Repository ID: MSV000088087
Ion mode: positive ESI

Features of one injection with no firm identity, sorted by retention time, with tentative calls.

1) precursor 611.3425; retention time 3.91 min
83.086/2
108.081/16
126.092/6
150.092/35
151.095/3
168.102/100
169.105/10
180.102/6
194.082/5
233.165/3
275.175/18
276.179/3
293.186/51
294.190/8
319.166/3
Tentative composition C33H47N4O7+. Class: Tetrapyrroles and derivatives. (p = 0.85).
Fragment ions: 108.081 = C7H10N+; 126.092 = C7H12NO+; 150.092 = C9H12NO+; 168.102 = C9H14NO2+; 180.102 = C10H14NO2+; 194.082 = C10H12NO3+; 275.175 = C16H23N2O2+; 293.186 = C16H25N2O3+

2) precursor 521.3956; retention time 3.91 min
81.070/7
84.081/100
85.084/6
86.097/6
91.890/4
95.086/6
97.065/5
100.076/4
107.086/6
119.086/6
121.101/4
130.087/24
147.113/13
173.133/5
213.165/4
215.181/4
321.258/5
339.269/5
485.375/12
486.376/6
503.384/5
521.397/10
Tentatively CC(CCC(=O)NCCCCC(N)C(=O)O)C1CCC2C3CCC4CC(O)CCC4(C)C3CC(O)C12C or a related isomer (C30H52N2O5, [M+H]+). Class: Steroids and steroid derivatives. (p = 0.68).
Fragment ions: 81.070 = C6H9+; 84.081 = C5H10N+; 86.097 = C5H12N+; 95.086 = C7H11+; 97.065 = C6H9O+; 100.076 = C5H10NO+; 107.086 = C8H11+; 119.086 = C9H11+; 121.101 = C9H13+; 130.087 = C6H12NO2+; 147.113 = C6H15N2O2+; 173.133 = C13H17+; 213.165 = C16H21+; 215.181 = C16H23+; 485.375 = C30H49N2O3+ (loss of 2 H2O); 503.384 = C30H51N2O4+ (loss of H2O); 521.397 = C30H53N2O5+ (precursor)
Chance of each structure for C30H52N2O5 [M+H]+: CC(CCC(=O)NCCCCC(N)C(=O)O)C1CCC2C3CCC4CC(O)CCC4(C)C3CC(O)C12C (0.06); CC(CCC(=O)NCCCCC(N)C(=O)O)C1CCC2C3C(O)CC4CC(O)CCC4(C)C3CCC12C (in silico) (0.05); Lys-DCA, CC(CCC(=O)NC(CCCCN)C(=O)O)C1CCC2C3CCC4CC(O)CCC4(C)C3CC(O)C12C (0.05); other (0.84)

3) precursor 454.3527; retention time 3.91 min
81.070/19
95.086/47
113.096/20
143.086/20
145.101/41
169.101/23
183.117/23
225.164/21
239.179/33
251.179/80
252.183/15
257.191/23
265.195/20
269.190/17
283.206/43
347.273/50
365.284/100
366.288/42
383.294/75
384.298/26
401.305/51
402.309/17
C26H48NO5+; most likely C26H44O5 as [M+NH4]+. No structure assigned. (p = 0.90).
Fragment ions: 81.070 = C6H9+; 95.086 = C7H11+; 113.096 = C7H13O+; 143.086 = C11H11+; 145.101 = C11H13+; 169.101 = C13H13+; 183.117 = C14H15+; 225.164 = C17H21+; 239.179 = C18H23+; 365.284 = C26H37O+ (loss of H11NO4); 383.294 = C26H39O2+ (loss of H9NO3); 401.305 = C26H41O3+ (loss of 2 H2O + NH3)

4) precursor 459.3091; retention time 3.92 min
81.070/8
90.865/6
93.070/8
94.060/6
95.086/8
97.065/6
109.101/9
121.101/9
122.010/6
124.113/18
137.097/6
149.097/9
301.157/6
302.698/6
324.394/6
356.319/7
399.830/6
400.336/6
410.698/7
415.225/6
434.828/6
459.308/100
The ion is C26H44NaO5+. Another ion of the same compound would help confirm this.

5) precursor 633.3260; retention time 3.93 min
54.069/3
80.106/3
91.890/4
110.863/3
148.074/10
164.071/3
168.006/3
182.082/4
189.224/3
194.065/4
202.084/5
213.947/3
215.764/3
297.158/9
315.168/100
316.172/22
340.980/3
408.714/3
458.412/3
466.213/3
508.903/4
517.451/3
C33H46N4NaO7+; most likely C33H46N4O7 as [M+Na]+. No structure assigned. Another ion of the same compound would help confirm this. (p = 0.79).
Fragment ions: 148.074 = C7H11NNaO+; 202.084 = C10H13NNaO2+; 297.158 = C16H22N2NaO2+

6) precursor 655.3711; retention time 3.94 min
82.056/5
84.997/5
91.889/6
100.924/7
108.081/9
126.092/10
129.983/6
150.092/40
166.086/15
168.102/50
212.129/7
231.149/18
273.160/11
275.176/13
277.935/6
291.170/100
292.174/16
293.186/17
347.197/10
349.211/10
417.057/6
C35H51N4O8+; most likely C35H50N4O8 as [M+H]+. No structure assigned. (p = 0.85).
Fragment ions: 108.081 = C7H10N+; 126.092 = C7H12NO+; 150.092 = C9H12NO+; 166.086 = C9H12NO2+; 168.102 = C9H14NO2+; 212.129 = C11H18NO3+; 231.149 = C14H19N2O+; 273.160 = C16H21N2O2+; 275.176 = C16H23N2O2+; 291.170 = C16H23N2O3+; 293.186 = C16H25N2O3+; 347.197 = C19H27N2O4+

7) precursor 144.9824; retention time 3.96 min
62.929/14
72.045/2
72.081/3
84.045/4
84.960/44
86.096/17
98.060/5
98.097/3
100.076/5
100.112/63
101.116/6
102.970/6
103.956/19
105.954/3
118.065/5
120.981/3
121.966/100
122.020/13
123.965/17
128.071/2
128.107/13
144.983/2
Likely inorganic or metal-containing ion. (p = 0.80)

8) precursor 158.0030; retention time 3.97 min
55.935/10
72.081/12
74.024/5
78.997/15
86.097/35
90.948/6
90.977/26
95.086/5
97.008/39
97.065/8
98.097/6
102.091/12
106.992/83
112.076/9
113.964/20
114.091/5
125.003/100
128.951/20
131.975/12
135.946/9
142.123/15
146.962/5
Unassigned.

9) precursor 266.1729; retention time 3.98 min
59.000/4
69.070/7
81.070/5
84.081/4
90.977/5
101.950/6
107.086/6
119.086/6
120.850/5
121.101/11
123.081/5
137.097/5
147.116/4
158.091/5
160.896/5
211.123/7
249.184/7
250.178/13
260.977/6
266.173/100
C13H25NNaO3+; most likely C13H25NO3 as [M+Na]+. No structure assigned. Another ion of the same compound would help confirm this. (p = 0.85).
Fragment ions: 69.070 = C5H9+; 81.070 = C6H9+; 84.081 = C5H10N+; 107.086 = C8H11+; 119.086 = C9H11+; 121.101 = C9H13+; 123.081 = C8H11O+; 137.097 = C9H13O+; 147.116 = C11H15+; 266.173 = C13H25NNaO3+ (precursor)

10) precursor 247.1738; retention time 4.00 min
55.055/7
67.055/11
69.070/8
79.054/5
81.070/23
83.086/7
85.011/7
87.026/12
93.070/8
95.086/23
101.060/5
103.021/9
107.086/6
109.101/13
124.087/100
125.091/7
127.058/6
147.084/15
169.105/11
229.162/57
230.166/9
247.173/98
By mass alone: 101.060 C5H9O2+, 83.086 C6H11+, 69.070 C5H9+, 55.055 C4H7+.

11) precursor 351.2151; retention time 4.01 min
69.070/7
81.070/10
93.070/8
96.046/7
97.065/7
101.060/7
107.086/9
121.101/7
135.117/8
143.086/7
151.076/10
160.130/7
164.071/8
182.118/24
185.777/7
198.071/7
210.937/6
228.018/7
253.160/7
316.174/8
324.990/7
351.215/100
Tentative composition C18H32NaO5+. Another ion of the same compound would help confirm this.

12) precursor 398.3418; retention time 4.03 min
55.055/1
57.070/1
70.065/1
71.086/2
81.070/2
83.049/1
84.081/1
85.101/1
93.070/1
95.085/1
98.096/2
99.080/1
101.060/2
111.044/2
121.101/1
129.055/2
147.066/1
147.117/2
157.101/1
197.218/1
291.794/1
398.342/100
Tentative composition C27H44NO+. (p = 0.66).
Fragment ions: 55.055 = C4H7+; 57.070 = C4H9+; 70.065 = C4H8N+; 71.086 = C5H11+; 81.070 = C6H9+; 83.049 = C5H7O+; 84.081 = C5H10N+; 85.101 = C6H13+; 93.070 = C7H9+; 95.085 = C7H11+; 98.096 = C6H12N+; 99.080 = C6H11O+; 121.101 = C9H13+; 147.117 = C11H15+; 157.101 = C12H13+; 398.342 = C27H44NO+ (precursor)
Chance of each structure for C27H43NO [M+H]+: Solanidine, CC1CCC2C(C)C3C(CC4C5CC=C6CC(O)CCC6(C)C5CCC43C)N2C1 (0.26); C=C1CC2NC(=O)C=CC2(C)C2CCC3(C)C(C(C)CCCC(C)C)CCC3C12 (0.03); other (0.71)

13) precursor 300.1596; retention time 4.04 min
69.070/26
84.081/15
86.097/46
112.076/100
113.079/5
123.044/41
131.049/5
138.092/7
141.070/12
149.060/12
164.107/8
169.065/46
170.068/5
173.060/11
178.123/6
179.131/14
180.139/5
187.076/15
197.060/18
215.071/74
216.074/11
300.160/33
[M+H]+ of C18H21NO3; best candidate, uncertain: O=C(C=CC=CC=Cc1ccc(O)c(O)c1)N1CCCCC1. (p = 0.55).
Fragment ions: 69.070 = C5H9+; 84.081 = C5H10N+; 86.097 = C5H12N+; 112.076 = C6H10NO+; 123.044 = C7H7O2+; 131.049 = C9H7O+; 138.092 = C8H12NO+; 141.070 = C11H9+; 149.060 = C9H9O2+; 164.107 = C10H14NO+; 169.065 = C12H9O+; 173.060 = C11H9O2+; 178.123 = C11H16NO+; 179.131 = C11H17NO+•; 180.139 = C11H18NO+; 187.076 = C12H11O2+; 197.060 = C13H9O2+; 215.071 = C13H11O3+ (loss of C5H11N); 300.160 = C18H22NO3+ (precursor)
Chance of each structure for C18H21NO3 [M+H]+: O=C(C=CC=CC=Cc1ccc(O)c(O)c1)N1CCCCC1 (0.55); other (0.45)

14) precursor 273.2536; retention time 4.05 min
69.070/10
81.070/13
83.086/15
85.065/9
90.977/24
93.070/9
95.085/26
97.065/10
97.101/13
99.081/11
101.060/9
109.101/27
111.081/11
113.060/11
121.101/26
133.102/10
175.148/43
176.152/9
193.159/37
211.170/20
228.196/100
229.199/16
Losses from the precursor: C2H7N to 228.196. By mass alone: 109.101 C8H13+, 101.060 C5H9O2+, 99.081 C6H11O+, 97.101 C7H13+, 95.085 C7H11+, 85.065 C5H9O+, 83.086 C6H11+, 81.070 C6H9+, 69.070 C5H9+. Tentative formulas, best first: C15H33N2O2+ 0.13.

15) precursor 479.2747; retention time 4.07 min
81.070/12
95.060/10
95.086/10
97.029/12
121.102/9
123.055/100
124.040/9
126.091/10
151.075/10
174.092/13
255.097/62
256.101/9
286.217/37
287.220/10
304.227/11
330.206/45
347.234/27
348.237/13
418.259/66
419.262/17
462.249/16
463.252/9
Tentative composition C25H39N2O7+. (p = 0.88).
Fragment ions: 81.070 = C6H9+; 95.060 = C5H7N2+; 95.086 = C7H11+; 97.029 = C5H5O2+; 121.102 = C9H13+; 123.055 = C6H7N2O+; 124.040 = C6H6NO2+; 126.091 = C7H12NO+; 151.075 = C9H11O2+; 174.092 = C11H12NO+; 255.097 = C11H15N2O5+; 286.217 = C19H28NO+; 304.227 = C19H30NO2+; 330.206 = C20H28NO3+; 347.234 = C20H31N2O3+; 418.259 = C24H36NO5+ (loss of CH3NO2); 462.249 = C25H36NO7+ (loss of NH3)

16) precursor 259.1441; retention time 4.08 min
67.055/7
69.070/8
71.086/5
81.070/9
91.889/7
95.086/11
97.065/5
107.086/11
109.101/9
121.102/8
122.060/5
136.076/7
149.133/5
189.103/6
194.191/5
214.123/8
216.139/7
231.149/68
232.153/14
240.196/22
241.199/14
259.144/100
Tentative composition C15H19N2O2+. (p = 0.57).
Fragment ions: 67.055 = C5H7+; 69.070 = C5H9+; 71.086 = C5H11+; 81.070 = C6H9+; 95.086 = C7H11+; 97.065 = C6H9O+; 107.086 = C8H11+; 109.101 = C8H13+; 121.102 = C9H13+; 122.060 = C7H8NO+; 136.076 = C8H10NO+; 149.133 = C11H17+; 189.103 = C11H13N2O+ (loss of C4H6O); 214.123 = C14H16NO+ (loss of CH3NO); 216.139 = C14H18NO+ (loss of HNCO); 231.149 = C14H19N2O+ (loss of CO); 259.144 = C15H19N2O2+ (precursor)

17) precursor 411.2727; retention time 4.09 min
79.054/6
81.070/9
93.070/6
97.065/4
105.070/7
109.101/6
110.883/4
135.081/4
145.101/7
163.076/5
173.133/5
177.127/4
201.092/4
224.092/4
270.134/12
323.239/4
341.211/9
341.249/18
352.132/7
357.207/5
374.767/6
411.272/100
By mass alone: 173.133 C13H17+, 145.101 C11H13+, 135.081 C9H11O+, 109.101 C8H13+, 105.070 C8H9+, 97.065 C6H9O+, 93.070 C7H9+, 81.070 C6H9+, 79.054 C6H7+.

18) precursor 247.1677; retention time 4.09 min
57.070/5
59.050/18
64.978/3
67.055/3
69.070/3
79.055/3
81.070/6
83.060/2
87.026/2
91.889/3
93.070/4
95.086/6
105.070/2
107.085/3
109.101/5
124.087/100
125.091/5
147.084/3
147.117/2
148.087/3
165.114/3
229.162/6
Tentative composition C16H23O2+.

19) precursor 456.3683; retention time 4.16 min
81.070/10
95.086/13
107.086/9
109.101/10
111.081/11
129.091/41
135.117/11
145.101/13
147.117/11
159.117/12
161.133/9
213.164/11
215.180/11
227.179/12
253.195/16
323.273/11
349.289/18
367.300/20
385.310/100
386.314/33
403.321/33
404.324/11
Tentatively CC(O)C(O)CCC(C)C1CCC2C3C(O)CC4CC(O)CCC4(C)C3CC(O)C12C or a related isomer (C26H46O5, [M+NH4]+). Class: Steroids and steroid derivatives. (p = 0.52).
Fragment ions: 81.070 = C6H9+; 95.086 = C7H11+; 107.086 = C8H11+; 109.101 = C8H13+; 111.081 = C7H11O+; 129.091 = C7H13O2+; 135.117 = C10H15+; 145.101 = C11H13+; 147.117 = C11H15+; 159.117 = C12H15+; 161.133 = C12H17+; 213.164 = C16H21+; 215.180 = C16H23+; 227.179 = C17H23+; 323.273 = C24H35+; 367.300 = C26H39O+ (loss of H11NO4); 385.310 = C26H41O2+ (loss of H9NO3); 403.321 = C26H43O3+ (loss of 2 H2O + NH3)
Chance of each structure for C26H46O5 [M+NH4]+: CC(O)C(O)CCC(C)C1CCC2C3C(O)CC4CC(O)CCC4(C)C3CC(O)C12C (0.22); CC(CCC(O)CCO)C1CCC2C3C(O)CC4CC(O)CCC4(C)C3CC(O)C12C (0.13); other (0.65)

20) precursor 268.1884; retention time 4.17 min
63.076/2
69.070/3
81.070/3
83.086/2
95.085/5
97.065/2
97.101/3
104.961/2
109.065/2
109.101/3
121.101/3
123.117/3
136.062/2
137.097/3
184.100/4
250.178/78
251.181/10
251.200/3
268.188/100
Losses from the precursor: H2O to 250.178. Tentative formulas, best first: C13H27NNaO3+ 0.31.

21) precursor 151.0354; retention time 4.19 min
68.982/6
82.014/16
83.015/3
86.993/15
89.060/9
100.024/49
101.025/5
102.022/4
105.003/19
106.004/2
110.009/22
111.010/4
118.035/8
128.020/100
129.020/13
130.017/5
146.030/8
Likely magnesium adduct ion: MgC5H7N2O2+. (p = 0.79)

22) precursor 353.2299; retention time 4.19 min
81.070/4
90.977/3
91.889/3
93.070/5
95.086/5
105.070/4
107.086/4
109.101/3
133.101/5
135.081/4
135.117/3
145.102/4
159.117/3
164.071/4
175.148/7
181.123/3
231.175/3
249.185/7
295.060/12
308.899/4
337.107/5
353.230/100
By mass alone: 159.117 C12H15+, 145.102 C11H13+, 135.117 C10H15+, 135.081 C9H11O+, 133.101 C10H13+, 109.101 C8H13+, 107.086 C8H11+, 105.070 C8H9+, 95.086 C7H11+, 93.070 C7H9+, 81.070 C6H9+.
